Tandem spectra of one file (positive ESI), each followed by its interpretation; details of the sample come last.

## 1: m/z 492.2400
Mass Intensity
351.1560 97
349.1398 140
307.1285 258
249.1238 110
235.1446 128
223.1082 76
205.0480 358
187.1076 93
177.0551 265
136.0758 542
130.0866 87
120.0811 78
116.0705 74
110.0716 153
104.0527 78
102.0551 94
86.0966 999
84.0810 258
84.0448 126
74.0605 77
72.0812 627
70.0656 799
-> Tentative composition C21H38N3O8S+. This spectrum alone may not be enough to confirm it. Retention 1.9 min.
Fragment ions: 70.0656 C4H8N+; 72.0812 C4H10N+; 74.0605 C3H8NO+; 84.0448 C4H6NO+; 84.0810 C5H10N+; 86.0966 C5H12N+; 102.0551 C4H8NO2+; 104.0527 C4H10NS+; 110.0716 C5H8N3+; 116.0705 C5H10NO2+; 120.0811 C8H10N+; 130.0866 C6H12NO2+; 136.0758 C8H10NO+; 177.0551 C10H9O3+; 187.1076 C8H15N2O3+; 205.0480 C9H7N3O3+•; 223.1082 C11H15N2O3+; 235.1446 C13H19N2O2+; 249.1238 C13H17N2O3+

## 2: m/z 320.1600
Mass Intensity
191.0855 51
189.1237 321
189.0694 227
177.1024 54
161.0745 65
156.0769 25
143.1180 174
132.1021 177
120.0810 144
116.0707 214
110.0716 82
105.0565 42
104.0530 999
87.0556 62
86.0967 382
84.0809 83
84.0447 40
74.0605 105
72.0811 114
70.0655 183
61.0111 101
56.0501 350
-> Tentative composition C16H22N3O4+. Another ion of the same compound would help confirm this. Retention 2.0 min.
Fragment ions: 56.0501 C3H6N+; 70.0655 C4H8N+; 72.0811 C4H10N+; 74.0605 C3H8NO+; 84.0447 C4H6NO+; 84.0809 C5H10N+; 86.0967 C5H12N+; 87.0556 C3H7N2O+; 110.0716 C5H8N3+; 116.0707 C5H10NO2+; 120.0810 C8H10N+; 132.1021 C6H14NO2+ (C10H8N2O2 lost); 143.1180 C7H15N2O+ (C9H7NO3 lost); 177.1024 C10H13N2O+ (C6H9NO3 lost); 189.0694 C15H9+ (CH13N3O4 lost); 189.1237 C8H17N2O3+ (C8H5NO lost); 191.0855 C15H11+ (CH11N3O4 lost)

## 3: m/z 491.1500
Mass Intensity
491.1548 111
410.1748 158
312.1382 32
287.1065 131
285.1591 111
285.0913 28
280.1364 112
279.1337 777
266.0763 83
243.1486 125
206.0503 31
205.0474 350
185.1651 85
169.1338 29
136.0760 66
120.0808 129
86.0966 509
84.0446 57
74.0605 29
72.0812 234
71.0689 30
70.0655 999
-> Small ions: 120.0808 C8H10N+, 86.0966 C5H12N+, 84.0446 C4H6NO+, 72.0812 C4H10N+, 70.0655 C4H8N+. No formula scored well. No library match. Retention 2.1 min.

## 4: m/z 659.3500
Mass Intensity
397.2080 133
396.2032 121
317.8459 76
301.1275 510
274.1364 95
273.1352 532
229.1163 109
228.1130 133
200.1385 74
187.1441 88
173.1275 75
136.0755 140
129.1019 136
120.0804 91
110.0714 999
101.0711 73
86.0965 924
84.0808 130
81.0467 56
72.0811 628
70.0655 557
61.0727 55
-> Small ions: 120.0804 C8H10N+, 101.0711 C4H9N2O+, 86.0965 C5H12N+, 84.0808 C5H10N+, 72.0811 C4H10N+, 70.0655 C4H8N+. No formula scored well. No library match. Retention 2.3 min.

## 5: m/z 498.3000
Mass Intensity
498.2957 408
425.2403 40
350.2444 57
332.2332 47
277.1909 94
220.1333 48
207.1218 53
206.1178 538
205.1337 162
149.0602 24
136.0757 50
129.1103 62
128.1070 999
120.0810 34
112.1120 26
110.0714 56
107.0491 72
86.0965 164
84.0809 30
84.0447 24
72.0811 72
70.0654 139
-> Small ions: 86.0965 C5H12N+, 72.0811 C4H10N+, 70.0654 C4H8N+. Candidate ion formulas, none certain: C25H44N3O5S+, score 0.12. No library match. Retention 2.4 min.

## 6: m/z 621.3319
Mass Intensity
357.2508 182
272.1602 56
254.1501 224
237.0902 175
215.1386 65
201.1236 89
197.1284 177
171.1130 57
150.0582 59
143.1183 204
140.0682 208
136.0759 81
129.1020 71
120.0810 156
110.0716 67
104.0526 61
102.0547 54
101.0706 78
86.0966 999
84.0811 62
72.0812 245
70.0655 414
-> Small ions: 143.1183 C7H15N2O+, 120.0810 C8H10N+, 102.0547 C4H8NO2+, 101.0706 C4H9N2O+, 86.0966 C5H12N+, 84.0811 C5H10N+, 72.0812 C4H10N+, 70.0655 C4H8N+. No formula scored well. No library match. Retention 2.4 min.

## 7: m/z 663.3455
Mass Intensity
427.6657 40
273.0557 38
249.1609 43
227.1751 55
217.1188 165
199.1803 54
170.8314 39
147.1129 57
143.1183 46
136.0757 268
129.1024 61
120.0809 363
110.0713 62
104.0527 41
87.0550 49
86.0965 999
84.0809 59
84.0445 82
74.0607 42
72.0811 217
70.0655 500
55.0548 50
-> Small ions: 147.1129 C6H15N2O2+, 120.0809 C8H10N+, 86.0965 C5H12N+, 84.0809 C5H10N+, 84.0445 C4H6NO+, 72.0811 C4H10N+, 70.0655 C4H8N+, 55.0548 C4H7+. No formula scored well. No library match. Retention 2.5 min.

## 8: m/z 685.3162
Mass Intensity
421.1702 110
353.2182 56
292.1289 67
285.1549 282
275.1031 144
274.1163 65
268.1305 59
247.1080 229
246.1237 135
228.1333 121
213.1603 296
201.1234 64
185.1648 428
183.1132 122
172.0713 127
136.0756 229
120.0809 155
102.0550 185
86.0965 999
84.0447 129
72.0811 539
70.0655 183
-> Likely formula C33H44N6O10 ([M+H]+, ion C33H45N6O10+). Likely class: Carboxylic acids and derivatives. This scan alone may not settle the call. Retention 2.6 min.
Ranked candidates for C33H44N6O10 [M+H]+: CC(C)C(NC(=O)C(CCC(=O)O)NC(=O)C(Cc1ccc(O)cc1)NC(=O)C(N)CCC(N)=O)C(=O)NC(Cc1ccccc1)C(=O)O (in silico): 0.18; not listed: 0.82
Fragment ions: 70.0655 C4H8N+; 72.0811 C4H10N+; 84.0447 C4H6NO+; 86.0965 C5H12N+; 102.0550 C4H8NO2+; 120.0809 C8H10N+; 136.0756 C8H10NO+; 172.0713 C6H10N3O3+; 183.1132 C9H15N2O2+; 185.1648 C10H21N2O+; 201.1234 C9H17N2O3+; 213.1603 C11H21N2O2+; 228.1333 C10H18N3O3+; 246.1237 C13H16N3O2+; 247.1080 C13H15N2O3+; 292.1289 C14H18N3O4+

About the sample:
Organism or sample type: Mus musculus
Mass spectrometer: Q Exactive
Preparation in this study: Fecal samples extracted and analysed by C18 reversed-phase UHPLC on a Thermo Q Exactive, positive-mode LC-MS/MS.
Run details: method: C18 RP UHPLC, Q Exactive, positive mode; latitude and longitude as deposited: 42.06 N, 87.67 W; material: feces; time: day 4 of sleep disruption; medium: high-fat diet; strain: C57BL/6N; treatment: control (no sleep disruption)
Project: ONR MouseStudy
